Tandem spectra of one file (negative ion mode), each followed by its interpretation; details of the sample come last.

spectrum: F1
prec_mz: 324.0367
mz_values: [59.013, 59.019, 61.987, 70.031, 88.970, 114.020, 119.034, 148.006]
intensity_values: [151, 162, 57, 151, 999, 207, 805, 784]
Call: Neutral losses: C6H8O6 to 148.006. Small ions: 114.020 C4H4NO3-, 70.031 C3H4NO-, 59.013 C2H3O2-. Formula candidates: C14H11FNO5S- 0.45. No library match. It comes off at 419 s. Energy setting: 30.

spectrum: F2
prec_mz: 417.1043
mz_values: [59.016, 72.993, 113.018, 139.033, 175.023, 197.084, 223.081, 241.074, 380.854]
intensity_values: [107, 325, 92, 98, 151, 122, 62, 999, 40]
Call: Neutral losses: C6H8O6 to 241.074. Small ions: 72.993 C2HO3-. No formula scored well. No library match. It comes off at 419 s. Energy setting: 30.

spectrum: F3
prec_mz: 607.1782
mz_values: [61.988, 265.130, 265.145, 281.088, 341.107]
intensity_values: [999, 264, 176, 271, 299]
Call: Formula candidates: C20H35N2O19- 0.10. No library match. It comes off at 420 s. Energy setting: 30.

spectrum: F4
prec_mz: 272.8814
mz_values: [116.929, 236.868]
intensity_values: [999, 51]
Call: Reads as inorganic or metal-containing ion. Confidence 0.80. It comes off at 420 s. Energy setting: 30.

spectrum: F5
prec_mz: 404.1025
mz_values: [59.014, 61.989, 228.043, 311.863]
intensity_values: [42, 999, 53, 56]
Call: No formula scored well. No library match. It comes off at 421 s. Energy setting: 30.

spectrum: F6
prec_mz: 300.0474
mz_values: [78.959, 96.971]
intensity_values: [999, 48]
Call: Tentatively N-Acetyl-glucosamine 1-phosphate, CC(=O)NC1C(OP(=O)(O)O)OC(CO)C(O)C1O or a related isomer (C8H16NO9P, [M-H]-). Confidence 0.53. It comes off at 425 s. Energy setting: 30.
Peaks:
- 96.971 H2O4P-
- 78.959 O3P-
Candidates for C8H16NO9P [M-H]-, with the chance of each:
- N-Acetyl-glucosamine 1-phosphate, CC(=O)NC1C(OP(=O)(O)O)OC(CO)C(O)C1O 0.43
- CC(=O)NC1C(O)C(CO)OC(OP(=O)(O)O)C1O 0.04
- none of these 0.53

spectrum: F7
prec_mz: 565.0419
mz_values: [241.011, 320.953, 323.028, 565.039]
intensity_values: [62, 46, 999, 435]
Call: Tentatively Uridine diphosphate glucose, O=c1nc(O)ccn1C1OC(COP(=O)(O)OP(=O)(O)OC2OC(CO)C(O)C(O)C2O)C(O)C1O or a related isomer (C15H24N2O17P2, [M-H]-). Confidence 0.60. It comes off at 425 s. Energy setting: 30.
Candidates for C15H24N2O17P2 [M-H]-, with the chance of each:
- Uridine diphosphate glucose, O=c1nc(O)ccn1C1OC(COP(=O)(O)OP(=O)(O)OC2OC(CO)C(O)C(O)C2O)C(O)C1O 0.60
- O=c1ccn(C2OC(COP(=O)(O)OP(=O)(O)OC3OC(C(O)CO)C(O)C3O)C(O)C2O)c(=O)[nH]1 0.06
- COP(=O)(OC1OC(n2ccc(=O)[nH]c2=O)C(O)C1O)OP(=O)(O)OC1OC(CO)C(O)C(O)C1O 0.06
- O=CC(O)C(O)C(O)C(CO)OP(=O)(OCC1OC(n2ccc(=O)[nH]c2=O)C(O)C1O)OP(=O)(O)O 0.05
- O=c1ccn(C2OC(COP(=O)(O)OP(=O)(O)OCC3(O)OC(CO)C(O)C3O)C(O)C2O)c(=O)[nH]1 0.04
- none of these 0.19

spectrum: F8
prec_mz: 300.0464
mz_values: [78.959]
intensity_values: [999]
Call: Likely N-Acetyl-glucosamine 1-phosphate, CC(=O)NC1C(OP(=O)(O)O)OC(CO)C(O)C1O or a close isomer (C8H16NO9P, [M-H]-). Confidence 0.79. It comes off at 426 s. Energy setting: 30.
Peaks:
- 78.959 O3P-
Candidates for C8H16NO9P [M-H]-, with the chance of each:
- N-Acetyl-glucosamine 1-phosphate, CC(=O)NC1C(OP(=O)(O)O)OC(CO)C(O)C1O 0.21
- CC(=O)C1(OP(=O)(O)O)OC(CO)C(O)C(O)C1N 0.04
- CC(=O)NC1C(O)C(CO)OC(OP(=O)(O)O)C1O 0.03
- none of these 0.72

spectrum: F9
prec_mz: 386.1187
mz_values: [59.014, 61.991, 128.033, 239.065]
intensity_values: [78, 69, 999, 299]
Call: Best ion formula, uncertain: C15H20N3O9-. This scan alone may not settle the call. Confidence 0.79. It comes off at 436 s. Energy setting: 30.
Peaks:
- 239.065 C10H11N2O5-
- 128.033 C5H6NO3-
- 59.014 C2H3O2-

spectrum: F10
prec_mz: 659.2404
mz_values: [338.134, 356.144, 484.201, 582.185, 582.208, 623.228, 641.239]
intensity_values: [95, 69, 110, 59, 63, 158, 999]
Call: Likely formula C26H40N6O14 ([M-H]-, ion C26H39N6O14-). Confidence 0.78. It comes off at 436 s. Energy setting: 30.
Peaks:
- 641.239 C26H37N6O13- loss of H2O
- 623.228 C26H35N6O12- loss of 2 H2O
- 582.208 C24H32N5O12- loss of C2H7NO2

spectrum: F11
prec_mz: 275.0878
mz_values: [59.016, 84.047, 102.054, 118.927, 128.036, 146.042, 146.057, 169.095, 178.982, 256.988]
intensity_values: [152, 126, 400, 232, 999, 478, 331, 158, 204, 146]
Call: Best ion formula, uncertain: C10H15N2O7-. It comes off at 442 s. Energy setting: 30.

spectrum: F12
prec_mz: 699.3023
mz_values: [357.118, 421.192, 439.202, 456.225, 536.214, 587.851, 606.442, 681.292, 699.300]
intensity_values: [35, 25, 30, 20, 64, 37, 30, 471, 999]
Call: Neutral losses: H2O to 681.292. Formula candidates: C25H51N2O20- 0.10. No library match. It comes off at 447 s. Energy setting: 30.

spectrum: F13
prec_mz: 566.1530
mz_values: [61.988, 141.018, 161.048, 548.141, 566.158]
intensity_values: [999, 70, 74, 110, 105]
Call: Neutral losses: H2O to 548.141. Formula candidates: C18H32NO19- 0.61; C25H28NO14- 0.31. Assuming C18H32NO19-: main product ions: 548.141 C18H30NO18-, 141.018 C6H5O4-. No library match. It comes off at 449 s. Energy setting: 30.

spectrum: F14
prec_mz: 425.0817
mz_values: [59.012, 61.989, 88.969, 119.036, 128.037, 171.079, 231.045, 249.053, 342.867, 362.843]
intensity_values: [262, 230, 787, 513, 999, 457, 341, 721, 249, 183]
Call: Neutral losses: C6H8O6 to 249.053. Small ions: 59.012 C2H3O2-. No formula scored well. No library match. It comes off at 463 s. Energy setting: 30.

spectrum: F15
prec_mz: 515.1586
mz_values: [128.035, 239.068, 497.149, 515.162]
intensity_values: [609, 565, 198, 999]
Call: Likely formula C20H28N4O12 ([M-H]-, ion C20H27N4O12-). Confidence 0.85. It comes off at 470 s. Energy setting: 30.
Peaks:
- 515.162 precursor
- 497.149 C20H25N4O11- loss of H2O
- 128.035 C5H6NO3-
Candidates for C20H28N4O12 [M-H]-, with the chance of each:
- O=C(O)CCC(NC(=O)C(CCC(=O)O)NC(=O)C(CCC(=O)O)NC(=O)C1CCC(=O)N1)C(=O)O (in silico) 0.13
- O=C(O)CCC1NC(=O)C(CCC(=O)O)NC(=O)C(CCC(=O)O)NC(=O)C(CCC(=O)O)NC1=O (in silico) 0.07
- none of these 0.80

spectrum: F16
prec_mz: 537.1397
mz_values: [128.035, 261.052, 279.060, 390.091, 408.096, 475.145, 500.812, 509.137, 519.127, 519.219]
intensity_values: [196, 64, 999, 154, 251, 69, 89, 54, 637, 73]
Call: Likely formula C20H28N4O12 ([M+Na-2H]-, ion C20H26N4NaO12-). Another ion of the same compound would help confirm this. Confidence 0.79. It comes off at 470 s. Energy setting: 30.
Peaks:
- 519.127 C20H24N4NaO11- loss of H2O
- 475.145 C19H24N4NaO9- loss of CH2O3
- 408.096 C18H18NO10-
- 128.035 C5H6NO3-

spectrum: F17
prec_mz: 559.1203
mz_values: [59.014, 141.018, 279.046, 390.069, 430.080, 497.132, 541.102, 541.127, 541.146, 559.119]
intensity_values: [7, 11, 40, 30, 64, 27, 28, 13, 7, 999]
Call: Neutral losses: C5H7NO3 to 430.080. Small ions: 59.014 C2H3O2-. No formula scored well. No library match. It comes off at 471 s. Energy setting: 30.

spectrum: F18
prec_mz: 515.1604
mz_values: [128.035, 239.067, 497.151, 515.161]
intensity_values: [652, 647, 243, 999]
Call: Likely formula C20H28N4O12 ([M-H]-, ion C20H27N4O12-). Confidence 0.85. It comes off at 471 s. Energy setting: 30.
Peaks:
- 515.161 precursor
- 497.151 C20H25N4O11- loss of H2O
- 239.067 C10H11N2O5-
- 128.035 C5H6NO3-
Candidates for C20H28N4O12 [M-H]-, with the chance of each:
- O=C(O)CCC(NC(=O)C(CCC(=O)O)NC(=O)C(CCC(=O)O)NC(=O)C1CCC(=O)N1)C(=O)O (in silico) 0.13
- O=C(O)CCC1NC(=O)C(CCC(=O)O)NC(=O)C(CCC(=O)O)NC(=O)C(CCC(=O)O)NC1=O (in silico) 0.07
- none of these 0.80

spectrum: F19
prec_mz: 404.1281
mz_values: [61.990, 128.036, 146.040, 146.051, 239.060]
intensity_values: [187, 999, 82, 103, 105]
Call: Ion formula C15H22N3O10-; adduct and structure open. Likely class: Carboxylic acids and derivatives. This scan alone may not settle the call. Confidence 0.97. It comes off at 471 s. Energy setting: 30.
Peaks:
- 128.036 C5H6NO3-

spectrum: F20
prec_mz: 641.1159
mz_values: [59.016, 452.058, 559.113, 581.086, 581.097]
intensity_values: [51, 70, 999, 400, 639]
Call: Neutral losses: C2H4O2 to 581.097. Small ions: 59.016 C2H3O2-. Formula candidates: C30H25O16- 0.24. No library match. It comes off at 472 s. Energy setting: 30.

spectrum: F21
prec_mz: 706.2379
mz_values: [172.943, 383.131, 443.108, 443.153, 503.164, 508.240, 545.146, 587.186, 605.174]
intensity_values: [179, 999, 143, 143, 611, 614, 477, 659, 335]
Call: Best ion formula, uncertain: C26H44NO21-. Confidence 0.66. It comes off at 472 s. Energy setting: 30.
Peaks:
- 605.174 C25H33O17-
- 587.186 C22H35O18-
- 545.146 C23H29O15-
- 508.240 C22H38NO12-
- 503.164 C18H31O16-
- 443.108 C15H23O15-

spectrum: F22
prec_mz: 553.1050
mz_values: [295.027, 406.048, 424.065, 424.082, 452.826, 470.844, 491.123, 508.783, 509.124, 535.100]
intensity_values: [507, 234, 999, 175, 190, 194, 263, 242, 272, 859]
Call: Neutral losses: H2O to 535.100, C5H7NO3 to 424.065. No formula scored well. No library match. It comes off at 474 s. Energy setting: 30.

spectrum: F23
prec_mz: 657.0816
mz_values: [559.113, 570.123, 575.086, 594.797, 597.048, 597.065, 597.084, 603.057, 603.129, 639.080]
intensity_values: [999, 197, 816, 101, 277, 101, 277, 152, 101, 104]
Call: Neutral losses: 3 H2O to 603.057, C2H4O2 to 597.065. No formula scored well. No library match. It comes off at 474 s. Energy setting: 30.

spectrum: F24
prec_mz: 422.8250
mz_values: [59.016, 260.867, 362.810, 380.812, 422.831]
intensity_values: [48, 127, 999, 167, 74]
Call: Reads as inorganic or metal-containing ion. Confidence 0.80. It comes off at 478 s. Energy setting: 30.

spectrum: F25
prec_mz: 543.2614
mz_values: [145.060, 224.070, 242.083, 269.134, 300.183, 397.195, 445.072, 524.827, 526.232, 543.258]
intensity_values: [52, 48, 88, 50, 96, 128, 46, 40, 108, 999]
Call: Small ions: 145.060 C5H9N2O3-. Formula candidates: C24H39N4O10- 0.44; C28H39N4O5S- 0.32; C31H35N4O5- 0.14. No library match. It comes off at 481 s. Energy setting: 30.

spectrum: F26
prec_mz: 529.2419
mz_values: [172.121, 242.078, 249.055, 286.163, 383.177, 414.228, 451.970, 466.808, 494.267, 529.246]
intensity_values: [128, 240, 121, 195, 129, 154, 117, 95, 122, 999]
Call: No formula scored well. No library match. It comes off at 483 s. Energy setting: 30.

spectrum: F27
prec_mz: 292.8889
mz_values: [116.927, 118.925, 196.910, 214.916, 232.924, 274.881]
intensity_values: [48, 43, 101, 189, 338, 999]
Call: Reads as inorganic or metal-containing ion. Confidence 0.80. It comes off at 582 s. Energy setting: 30.

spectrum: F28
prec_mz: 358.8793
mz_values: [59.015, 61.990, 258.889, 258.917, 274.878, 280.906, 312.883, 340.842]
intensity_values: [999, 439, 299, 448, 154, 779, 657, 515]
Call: Reads as inorganic or metal-containing ion. This scan alone may not settle the call. Confidence 0.77. The spectrum may be mixed. It comes off at 585 s. Energy setting: 30.

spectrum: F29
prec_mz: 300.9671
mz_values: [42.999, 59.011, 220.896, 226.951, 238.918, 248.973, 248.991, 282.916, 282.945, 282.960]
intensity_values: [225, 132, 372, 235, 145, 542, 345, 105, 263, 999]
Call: Reads as inorganic or metal-containing ion. This scan alone may not settle the call. Confidence 0.77. It comes off at 586 s. Energy setting: 30.

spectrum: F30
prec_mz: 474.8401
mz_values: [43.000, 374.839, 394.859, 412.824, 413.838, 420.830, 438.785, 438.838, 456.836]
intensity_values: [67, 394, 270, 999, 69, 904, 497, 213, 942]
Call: Reads as inorganic or metal-containing ion. Confidence 0.80. It comes off at 589 s. Energy setting: 30.

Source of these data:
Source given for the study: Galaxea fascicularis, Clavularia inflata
MS platform: ABI Sciex 6600 TripleTOF
Sample: treatment: control (27 °C); material: whole coral holobiont; method: HILIC, negative mode; time: 72 h; chromatography: HILIC; ACQUITY UPLC BEH Amide (100 x 2.1mm,1.7um)
Dataset: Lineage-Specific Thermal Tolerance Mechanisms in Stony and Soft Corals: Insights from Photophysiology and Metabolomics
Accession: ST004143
